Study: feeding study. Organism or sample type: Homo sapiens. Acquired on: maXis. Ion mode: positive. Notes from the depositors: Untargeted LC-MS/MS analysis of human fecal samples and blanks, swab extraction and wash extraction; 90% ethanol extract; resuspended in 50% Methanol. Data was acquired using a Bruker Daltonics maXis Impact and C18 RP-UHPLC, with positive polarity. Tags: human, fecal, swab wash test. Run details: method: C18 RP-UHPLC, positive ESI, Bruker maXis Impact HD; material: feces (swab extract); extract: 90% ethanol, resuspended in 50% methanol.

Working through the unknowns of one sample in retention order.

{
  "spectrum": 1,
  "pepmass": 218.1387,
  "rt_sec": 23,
  "peak_list": {"82.0667": [80, "C5H8N+"], "83.0492": [424, "C5H7O+"], "84.0453": [121, "C4H6NO+"], "84.0811": [511, "C5H10N+"], "86.0950": 89, "91.0537": [158, "C7H7+"], "98.0599": [74, "C5H8NO+"], "100.0220": 85, "100.0767": [230, "C5H10NO+"], "101.0601": [350, "C5H9O2+"], "110.0955": 317, "112.0744": 358, "118.0863": [127, "C5H12NO2+"], "119.0352": [112, "C4H7O4+ (C6H13N lost)"], "119.0856": [75, "C9H11+ (CH9NO4 lost)"], "124.0791": 104, "126.0910": [190, "C7H12NO+ (C3H8O3 lost)"], "130.0874": [91, "C6H12NO2+ (C4H8O2 lost)"], "136.0616": [97, "C4H10NO4+ (C6H10 lost)"], "136.1121": [109, "C9H14N+ (CH6O4 lost)"], "137.0647": 73, "138.0545": [75, "C7H8NO2+ (C3H12O2 lost)"], "138.0917": [787, "C8H12NO+ (C2H8O3 lost)"], "140.1062": 232, "148.0613": [1000, "C5H10NO4+ (C5H10 lost)"], "153.0725": 79, "154.1215": 304, "156.0992": 104, "160.0616": [88, "C6H10NO4+ (C4H10 lost)"], "172.0416": 141, "172.1345": [106, "C9H18NO2+ (CH2O2 lost)"], "182.1173": [605, "C10H16NO2+ (2 H2O lost)"], "198.1475": 199, "202.0988": 98, "216.1593": 104, "218.1400": [369, "precursor"]}
}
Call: Ion formula probably C10H20NO4+. Estimated probability 0.54.

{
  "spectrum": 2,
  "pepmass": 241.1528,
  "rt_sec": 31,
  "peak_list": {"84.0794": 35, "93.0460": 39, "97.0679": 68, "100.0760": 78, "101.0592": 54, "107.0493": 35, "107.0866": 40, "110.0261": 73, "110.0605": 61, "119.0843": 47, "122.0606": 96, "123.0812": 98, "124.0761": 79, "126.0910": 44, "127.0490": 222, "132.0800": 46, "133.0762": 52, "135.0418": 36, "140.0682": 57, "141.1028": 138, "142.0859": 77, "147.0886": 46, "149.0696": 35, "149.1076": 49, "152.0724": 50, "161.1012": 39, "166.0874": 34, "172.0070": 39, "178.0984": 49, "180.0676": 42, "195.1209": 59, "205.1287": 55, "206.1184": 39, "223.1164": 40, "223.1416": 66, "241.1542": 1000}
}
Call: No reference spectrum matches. No formula scored well. Losses from the precursor: H2O to 223.1416.

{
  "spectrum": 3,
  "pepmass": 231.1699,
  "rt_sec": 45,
  "peak_list": {"69.0714": [86, "C5H9+"], "70.0658": [119, "C4H8N+"], "77.0395": [53, "C6H5+"], "84.0801": [55, "C5H10N+"], "86.0956": [318, "C5H12N+"], "101.0601": [56, "C5H9O2+"], "107.0486": [63, "C7H7O+"], "107.0848": [58, "C8H11+"], "109.1048": 87, "112.0734": 45, "116.0701": [101, "C5H10NO2+"], "119.0856": [48, "C9H11+"], "121.0752": 80, "129.0729": 75, "131.0852": [135, "C10H11+"], "137.0954": [56, "C9H13O+ (C2H10N2O2 lost)"], "138.1282": [68, "C9H16N+ (C2H7NO3 lost)"], "145.0752": 59, "148.1111": 49, "149.1089": [45, "C9H13N2+ (C2H10O3 lost)"], "159.0424": 51, "159.0900": 46, "166.1221": [627, "C10H16NO+ (CH7NO2 lost)"], "167.1255": 45, "184.1322": 1000, "185.1363": 185, "186.1091": 61, "186.1387": 46, "194.1157": 55, "200.0089": 64, "212.1256": 53}
}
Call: Ion formula probably C11H23N2O3+. A better scan would help confirm this. Estimated probability 0.67.
Structure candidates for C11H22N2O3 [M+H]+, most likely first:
H-Ile-Val-OH, CCC(C)C(N)C(=O)NC(C(=O)O)C(C)C 0.07
Leucylvaline, CC(C)CC(N)C(=O)NC(C(=O)O)C(C)C 0.06
other 0.87

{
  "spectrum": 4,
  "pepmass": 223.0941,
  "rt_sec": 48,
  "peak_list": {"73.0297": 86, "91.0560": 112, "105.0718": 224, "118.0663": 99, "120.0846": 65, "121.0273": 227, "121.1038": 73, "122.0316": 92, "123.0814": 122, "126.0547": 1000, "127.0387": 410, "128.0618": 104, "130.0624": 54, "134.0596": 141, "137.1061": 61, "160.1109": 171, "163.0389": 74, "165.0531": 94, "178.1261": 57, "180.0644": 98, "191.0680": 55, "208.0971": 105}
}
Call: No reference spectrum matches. No formula scored well. Small ions: 73.0297 C3H5O2+.

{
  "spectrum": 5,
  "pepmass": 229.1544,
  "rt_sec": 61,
  "peak_list": {"68.0501": [55, "C4H6N+"], "69.0693": [60, "C5H9+"], "70.0519": 72, "70.0656": [393, "C4H8N+"], "72.0817": [113, "C4H10N+"], "79.0537": [57, "C6H7+"], "81.0696": [62, "C6H9+"], "86.0972": [519, "C5H12N+"], "93.0697": [74, "C7H9+"], "96.0883": 87, "97.9681": 95, "105.0684": 116, "107.0847": [75, "C8H11+"], "108.0834": 86, "116.0700": [1000, "C5H10NO2+"], "117.0715": 60, "118.9414": 56, "123.0814": [291, "C8H11O+"], "123.9431": 62, "136.0759": [106, "C8H10NO+ (C3H11NO2 lost)"], "137.0953": 127, "138.0921": [144, "C8H12NO+ (C3H9NO2 lost)"], "148.1090": 69, "149.0954": 103, "164.0164": 66, "166.1224": [478, "C10H16NO+ (CH5NO2 lost)"], "184.1332": [681, "C10H18NO2+ (CH3NO lost)"], "185.1379": 168}
}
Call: Ion formula probably C11H21N2O3+. A better scan would help confirm this. Estimated probability 0.64.

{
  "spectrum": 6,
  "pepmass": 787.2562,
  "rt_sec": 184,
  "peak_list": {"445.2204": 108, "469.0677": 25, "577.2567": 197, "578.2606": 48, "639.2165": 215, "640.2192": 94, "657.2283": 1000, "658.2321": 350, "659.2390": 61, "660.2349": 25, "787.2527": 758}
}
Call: Ion formula probably C31H44N6O16P+.

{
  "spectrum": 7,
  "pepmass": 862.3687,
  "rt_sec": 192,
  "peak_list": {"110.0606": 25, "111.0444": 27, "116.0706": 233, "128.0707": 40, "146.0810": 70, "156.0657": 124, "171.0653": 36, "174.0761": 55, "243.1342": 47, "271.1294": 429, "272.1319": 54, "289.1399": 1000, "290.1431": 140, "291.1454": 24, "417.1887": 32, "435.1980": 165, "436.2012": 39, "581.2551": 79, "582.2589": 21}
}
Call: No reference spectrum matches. No formula scored well. Small ions: 146.0810 C6H12NO3+, 116.0706 C5H10NO2+.

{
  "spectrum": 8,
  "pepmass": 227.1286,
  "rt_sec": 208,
  "peak_list": {"67.0528": 72, "79.0547": [240, "C6H7+"], "81.0700": [122, "C6H9+"], "91.0549": [737, "C7H7+"], "92.0573": 97, "93.0701": [266, "C7H9+"], "95.0497": [109, "C6H7O+"], "95.0883": 118, "100.9912": 79, "105.0704": [465, "C8H9+"], "107.0857": [254, "C8H11+"], "109.0666": [308, "C7H9O+"], "115.0555": [116, "C9H7+"], "117.0710": [88, "C9H9+"], "119.0018": 81, "119.0862": [1000, "C9H11+"], "120.0882": 176, "121.0644": [79, "C8H9O+"], "121.1019": [520, "C9H13+"], "123.0815": [142, "C8H11O+"], "125.0593": [103, "C7H9O2+"], "131.0826": 153, "133.1010": [752, "C10H13+ (C2H6O4 lost)"], "136.1143": 124, "137.0981": [578, "C9H13O+ (C3H6O3 lost)"], "139.0532": 100, "143.0814": 75, "145.0158": 72, "145.1021": [75, "C11H13+ (CH6O4 lost)"], "149.0967": [222, "C10H13O+ (C2H6O3 lost)"], "151.1137": [355, "C10H15O+ (C2H4O3 lost)"], "161.0957": [146, "C11H13O+ (CH6O3 lost)"], "163.1125": [354, "C11H15O+ (CH2O2 + H2O lost)"], "164.1096": 289, "165.0916": [120, "C10H13O2+ (C2H6O2 lost)"], "190.0868": 150}
}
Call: C12H19O4+; most likely C12H18O4 as [M+H]+. No structure assigned. Estimated probability 0.74.

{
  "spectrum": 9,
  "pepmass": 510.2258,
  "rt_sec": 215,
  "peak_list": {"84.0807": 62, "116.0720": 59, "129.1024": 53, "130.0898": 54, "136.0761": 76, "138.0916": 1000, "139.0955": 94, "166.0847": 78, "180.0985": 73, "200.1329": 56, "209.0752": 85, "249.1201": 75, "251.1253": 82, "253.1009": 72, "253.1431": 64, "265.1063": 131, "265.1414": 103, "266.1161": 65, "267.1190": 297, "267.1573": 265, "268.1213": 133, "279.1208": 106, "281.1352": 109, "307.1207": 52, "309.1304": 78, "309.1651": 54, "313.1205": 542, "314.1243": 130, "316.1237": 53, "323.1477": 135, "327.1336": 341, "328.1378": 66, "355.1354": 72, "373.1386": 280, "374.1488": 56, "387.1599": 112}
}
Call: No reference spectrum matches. No formula scored well. Small ions: 116.0720 C5H10NO2+, 84.0807 C5H10N+.

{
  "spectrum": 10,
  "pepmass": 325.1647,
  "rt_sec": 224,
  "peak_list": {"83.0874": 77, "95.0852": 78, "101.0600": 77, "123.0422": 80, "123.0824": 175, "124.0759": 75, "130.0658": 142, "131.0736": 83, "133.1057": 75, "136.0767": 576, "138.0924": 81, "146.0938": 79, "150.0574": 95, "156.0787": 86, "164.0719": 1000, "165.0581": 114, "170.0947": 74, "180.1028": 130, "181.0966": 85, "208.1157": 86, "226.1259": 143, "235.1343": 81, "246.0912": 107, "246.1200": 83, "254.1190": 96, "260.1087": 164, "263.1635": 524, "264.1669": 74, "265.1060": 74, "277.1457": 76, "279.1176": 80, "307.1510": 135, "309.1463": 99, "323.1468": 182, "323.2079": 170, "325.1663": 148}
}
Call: Ion formula probably C15H26NaO6+. This ion alone may not settle the call. Much of the strong signal is not assigned to this ion.

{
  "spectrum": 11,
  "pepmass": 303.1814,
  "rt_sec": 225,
  "peak_list": {"73.0666": [54, "C4H9O+"], "81.0719": 28, "93.0717": [45, "C7H9+"], "95.0854": 32, "97.0658": 38, "105.0706": [41, "C8H9+"], "107.0866": [76, "C8H11+"], "110.0700": 35, "115.0761": [138, "C6H11O2+"], "119.0858": [443, "C9H11+"], "120.0879": 59, "121.0653": 24, "121.1011": [112, "C9H13+"], "123.0803": [47, "C8H11O+"], "124.0769": 32, "133.1016": [60, "C10H13+"], "137.0946": 24, "145.1011": 35, "147.0825": 22, "151.0736": 25, "157.1023": 37, "159.1179": [1000, "C12H15+"], "160.1198": 86, "161.1320": [204, "C12H17+"], "162.0950": 24, "162.1363": 37, "163.1121": [138, "C11H15O+"], "175.1495": [59, "C13H19+"], "179.1058": 26, "180.1039": 91, "185.1341": [50, "C14H17+"], "189.1286": 33, "203.1450": [308, "C14H19O+"], "204.1492": 59, "221.1572": 70, "231.1403": 27}
}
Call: Ion formula probably C15H27O6+. Estimated probability 0.75.

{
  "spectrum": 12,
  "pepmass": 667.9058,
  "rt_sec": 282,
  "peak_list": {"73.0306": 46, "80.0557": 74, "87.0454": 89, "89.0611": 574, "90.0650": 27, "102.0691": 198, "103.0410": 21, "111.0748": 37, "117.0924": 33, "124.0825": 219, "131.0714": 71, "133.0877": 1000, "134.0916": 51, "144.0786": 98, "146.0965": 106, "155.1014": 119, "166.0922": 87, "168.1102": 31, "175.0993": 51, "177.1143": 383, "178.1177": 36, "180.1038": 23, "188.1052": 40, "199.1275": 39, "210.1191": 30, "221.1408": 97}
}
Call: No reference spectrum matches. No formula scored well. Small ions: 89.0611 C4H9O2+, 87.0454 C4H7O2+. Often a marker: 89.0611 (polyethylene glycol unit); isomers are possible.

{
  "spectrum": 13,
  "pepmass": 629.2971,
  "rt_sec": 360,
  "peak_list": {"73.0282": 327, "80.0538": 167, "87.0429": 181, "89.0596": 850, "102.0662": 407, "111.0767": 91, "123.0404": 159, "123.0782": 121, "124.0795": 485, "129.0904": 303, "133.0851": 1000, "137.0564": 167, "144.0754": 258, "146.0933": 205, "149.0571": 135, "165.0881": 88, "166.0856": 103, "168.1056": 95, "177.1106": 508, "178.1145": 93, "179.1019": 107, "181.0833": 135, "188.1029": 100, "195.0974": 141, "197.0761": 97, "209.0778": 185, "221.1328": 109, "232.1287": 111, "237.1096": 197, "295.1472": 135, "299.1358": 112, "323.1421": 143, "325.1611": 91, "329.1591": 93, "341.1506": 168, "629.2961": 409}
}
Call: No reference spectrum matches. No formula scored well. Small ions: 89.0596 C4H9O2+, 73.0282 C3H5O2+. Often a marker: 89.0596 (polyethylene glycol unit); isomers are possible.

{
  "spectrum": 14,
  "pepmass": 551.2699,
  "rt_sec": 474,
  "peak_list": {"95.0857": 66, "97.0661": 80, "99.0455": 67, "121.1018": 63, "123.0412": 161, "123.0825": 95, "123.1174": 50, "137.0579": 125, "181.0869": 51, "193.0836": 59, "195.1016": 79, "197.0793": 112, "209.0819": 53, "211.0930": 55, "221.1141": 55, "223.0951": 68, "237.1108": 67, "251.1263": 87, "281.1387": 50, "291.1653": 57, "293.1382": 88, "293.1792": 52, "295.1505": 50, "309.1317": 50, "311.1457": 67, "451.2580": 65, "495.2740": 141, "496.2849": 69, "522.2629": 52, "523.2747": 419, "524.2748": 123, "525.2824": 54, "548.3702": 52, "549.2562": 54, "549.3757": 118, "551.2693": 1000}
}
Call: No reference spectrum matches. Formula candidates: C27H44NaO8S+ (score 0.11, explains 89%). Losses from the precursor: CO to 523.2747. Small ions: 123.0825 C8H11O+, 121.1018 C9H13+.

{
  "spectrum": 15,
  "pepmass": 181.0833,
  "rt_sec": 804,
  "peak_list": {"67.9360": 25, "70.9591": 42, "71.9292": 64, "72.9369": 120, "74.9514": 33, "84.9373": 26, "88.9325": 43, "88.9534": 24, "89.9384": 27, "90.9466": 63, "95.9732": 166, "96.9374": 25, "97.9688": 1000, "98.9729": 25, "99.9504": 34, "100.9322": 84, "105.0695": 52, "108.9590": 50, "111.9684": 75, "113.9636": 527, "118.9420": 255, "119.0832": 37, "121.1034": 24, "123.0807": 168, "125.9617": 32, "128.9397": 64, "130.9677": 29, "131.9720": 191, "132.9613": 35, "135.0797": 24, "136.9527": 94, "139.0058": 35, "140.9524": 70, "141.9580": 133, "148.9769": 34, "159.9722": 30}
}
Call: Reads as inorganic or metal-containing ion. Estimated probability 0.80.
